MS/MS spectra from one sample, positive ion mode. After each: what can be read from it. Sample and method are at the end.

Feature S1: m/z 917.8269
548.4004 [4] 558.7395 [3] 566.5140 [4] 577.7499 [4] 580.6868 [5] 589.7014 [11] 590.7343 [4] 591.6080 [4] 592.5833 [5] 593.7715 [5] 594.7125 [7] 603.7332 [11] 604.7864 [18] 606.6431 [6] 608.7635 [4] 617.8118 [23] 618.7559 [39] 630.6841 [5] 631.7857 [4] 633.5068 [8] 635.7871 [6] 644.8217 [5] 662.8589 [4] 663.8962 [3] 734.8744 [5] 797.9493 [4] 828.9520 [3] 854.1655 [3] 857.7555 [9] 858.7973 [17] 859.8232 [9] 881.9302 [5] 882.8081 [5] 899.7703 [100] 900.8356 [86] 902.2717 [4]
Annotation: Tentative composition C57H109N2O6+. Another ion of the same compound would help confirm this. Eluted at 71.7 min.

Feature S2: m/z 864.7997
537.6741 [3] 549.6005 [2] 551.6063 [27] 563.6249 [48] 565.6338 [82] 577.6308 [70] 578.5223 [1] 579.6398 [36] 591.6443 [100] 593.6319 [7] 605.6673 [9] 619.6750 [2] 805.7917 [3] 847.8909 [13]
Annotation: Tentative composition C54H106NO6+. Eluted at 71.8 min.

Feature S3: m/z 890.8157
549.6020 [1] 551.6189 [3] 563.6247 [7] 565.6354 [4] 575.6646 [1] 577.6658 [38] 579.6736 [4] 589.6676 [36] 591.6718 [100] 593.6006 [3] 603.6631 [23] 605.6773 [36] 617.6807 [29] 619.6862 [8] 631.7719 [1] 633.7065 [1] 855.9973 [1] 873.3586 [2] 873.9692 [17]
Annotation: Tentative composition C56H108NO6+. A better scan would help confirm this. Eluted at 71.9 min.

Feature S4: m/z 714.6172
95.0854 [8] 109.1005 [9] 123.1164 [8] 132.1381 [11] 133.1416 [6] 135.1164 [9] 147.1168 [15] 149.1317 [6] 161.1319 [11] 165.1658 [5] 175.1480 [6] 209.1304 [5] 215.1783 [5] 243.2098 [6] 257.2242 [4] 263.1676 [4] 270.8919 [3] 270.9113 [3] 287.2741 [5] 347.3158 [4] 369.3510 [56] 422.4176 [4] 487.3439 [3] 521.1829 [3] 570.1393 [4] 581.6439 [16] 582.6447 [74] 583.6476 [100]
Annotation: The ion is C49H80NO2+. Much of the strong signal is not assigned to this ion. Eluted at 71.9 min.

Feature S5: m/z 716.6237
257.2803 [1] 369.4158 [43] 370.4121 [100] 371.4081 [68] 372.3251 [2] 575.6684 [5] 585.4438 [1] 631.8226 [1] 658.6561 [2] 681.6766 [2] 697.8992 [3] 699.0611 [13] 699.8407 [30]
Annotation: Tentative composition C49H80NO2+. What was isolated is the M+2 isotope of that ion. Eluted at 72.0 min.

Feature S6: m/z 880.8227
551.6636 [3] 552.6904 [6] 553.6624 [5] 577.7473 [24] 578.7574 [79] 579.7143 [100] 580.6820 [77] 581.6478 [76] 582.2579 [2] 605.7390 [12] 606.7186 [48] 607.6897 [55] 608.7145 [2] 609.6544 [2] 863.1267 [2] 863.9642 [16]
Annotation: Tentative composition C55H108NO6+. What was isolated is the M+2 isotope of that ion. Eluted at 72.2 min.

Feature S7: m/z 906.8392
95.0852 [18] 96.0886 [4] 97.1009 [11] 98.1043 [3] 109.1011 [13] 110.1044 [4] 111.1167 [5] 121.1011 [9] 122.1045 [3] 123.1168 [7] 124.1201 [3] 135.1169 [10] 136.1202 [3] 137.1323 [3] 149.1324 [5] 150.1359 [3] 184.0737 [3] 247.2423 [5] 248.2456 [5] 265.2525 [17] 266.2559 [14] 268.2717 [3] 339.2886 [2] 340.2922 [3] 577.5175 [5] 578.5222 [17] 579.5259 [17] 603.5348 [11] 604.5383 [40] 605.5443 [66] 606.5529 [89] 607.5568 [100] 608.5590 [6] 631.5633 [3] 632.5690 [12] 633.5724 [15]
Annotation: The ion is C57H110NO6+. What was isolated is the M+2 isotope of that ion. Eluted at 72.2 min.

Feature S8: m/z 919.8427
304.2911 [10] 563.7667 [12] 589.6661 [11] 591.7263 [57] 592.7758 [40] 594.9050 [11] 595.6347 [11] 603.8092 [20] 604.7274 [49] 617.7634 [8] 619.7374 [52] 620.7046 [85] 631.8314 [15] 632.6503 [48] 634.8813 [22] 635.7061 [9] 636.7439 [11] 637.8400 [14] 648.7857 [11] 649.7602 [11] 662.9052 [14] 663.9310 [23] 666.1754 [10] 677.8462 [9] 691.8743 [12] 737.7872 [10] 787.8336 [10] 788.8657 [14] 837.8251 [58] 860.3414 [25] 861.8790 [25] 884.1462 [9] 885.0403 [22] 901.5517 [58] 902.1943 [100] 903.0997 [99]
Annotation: Tentative composition C57H111N2O6+. Another ion of the same compound would help confirm this. Eluted at 72.2 min.

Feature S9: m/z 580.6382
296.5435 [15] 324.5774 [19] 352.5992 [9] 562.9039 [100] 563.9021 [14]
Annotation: Likely inorganic or metal-containing ion. A better scan would help confirm this. Eluted at 72.3 min.

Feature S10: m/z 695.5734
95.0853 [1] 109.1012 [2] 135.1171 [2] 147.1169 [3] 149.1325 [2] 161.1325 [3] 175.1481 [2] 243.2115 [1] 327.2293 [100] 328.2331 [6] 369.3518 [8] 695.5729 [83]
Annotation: Probably CE 20:4, C47H76O2, as [M+Na]+. Eluted at 72.3 min.
Annotated peaks: 327.2293 C20H32NaO2+; 369.3518 C27H45+; 695.5729 C47H76NaO2+ precursor

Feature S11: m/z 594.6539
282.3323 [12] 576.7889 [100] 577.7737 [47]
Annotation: Tentative composition C40H84NO+. Eluted at 72.4 min.

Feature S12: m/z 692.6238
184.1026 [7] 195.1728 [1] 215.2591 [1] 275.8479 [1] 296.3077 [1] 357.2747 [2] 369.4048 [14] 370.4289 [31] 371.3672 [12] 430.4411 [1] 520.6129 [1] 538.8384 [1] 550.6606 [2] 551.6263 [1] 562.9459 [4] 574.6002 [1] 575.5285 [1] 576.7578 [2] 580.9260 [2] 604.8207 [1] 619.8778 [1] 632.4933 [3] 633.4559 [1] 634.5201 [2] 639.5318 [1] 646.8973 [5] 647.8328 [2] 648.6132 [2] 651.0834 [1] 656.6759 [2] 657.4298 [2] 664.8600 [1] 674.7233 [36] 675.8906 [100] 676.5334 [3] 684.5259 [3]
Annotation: Likely inorganic or metal-containing ion. Eluted at 72.4 min.

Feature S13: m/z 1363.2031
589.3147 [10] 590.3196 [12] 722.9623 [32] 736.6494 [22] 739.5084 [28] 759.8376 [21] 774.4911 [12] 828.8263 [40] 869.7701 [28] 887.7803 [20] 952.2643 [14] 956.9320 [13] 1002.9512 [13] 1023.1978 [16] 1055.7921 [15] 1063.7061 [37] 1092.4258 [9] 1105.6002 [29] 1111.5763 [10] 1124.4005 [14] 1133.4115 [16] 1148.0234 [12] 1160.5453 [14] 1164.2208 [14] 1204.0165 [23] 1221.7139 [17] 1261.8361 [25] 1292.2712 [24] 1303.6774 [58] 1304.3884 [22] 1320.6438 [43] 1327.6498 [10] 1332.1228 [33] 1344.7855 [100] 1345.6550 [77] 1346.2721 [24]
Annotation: Tentative composition C94H156NO4+. Another ion of the same compound would help confirm this. Eluted at 72.5 min.

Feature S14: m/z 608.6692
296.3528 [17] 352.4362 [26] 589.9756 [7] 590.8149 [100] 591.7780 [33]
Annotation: Tentative composition C41H86NO+. Eluted at 72.6 min.

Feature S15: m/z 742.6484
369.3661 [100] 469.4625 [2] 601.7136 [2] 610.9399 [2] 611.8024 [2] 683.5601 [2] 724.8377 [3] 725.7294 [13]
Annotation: Tentative composition C51H84NO2+. A better scan would help confirm this. Much of the strong signal is not assigned to this ion. Eluted at 72.6 min.

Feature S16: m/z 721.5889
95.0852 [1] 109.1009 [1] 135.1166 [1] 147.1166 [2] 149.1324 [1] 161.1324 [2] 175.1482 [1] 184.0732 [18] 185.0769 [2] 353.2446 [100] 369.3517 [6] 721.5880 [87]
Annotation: Tentatively the lipid CE 22:5 (C49H78O2, [M+Na]+). Eluted at 72.6 min.
Annotated peaks: 353.2446 C22H34NaO2+; 369.3517 C27H45+; 721.5880 C49H78NaO2+ precursor

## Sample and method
Organism or sample type: Homo sapiens
Acquired on: LTQ Orbitrap Velos
This injection: method: lipidomics LC-MS/MS, positive mode, HSS T3, LTQ Orbitrap Velos; treatment: icMERS-CoV infection; time: 48 h; material: primary lung fibroblasts
Dataset: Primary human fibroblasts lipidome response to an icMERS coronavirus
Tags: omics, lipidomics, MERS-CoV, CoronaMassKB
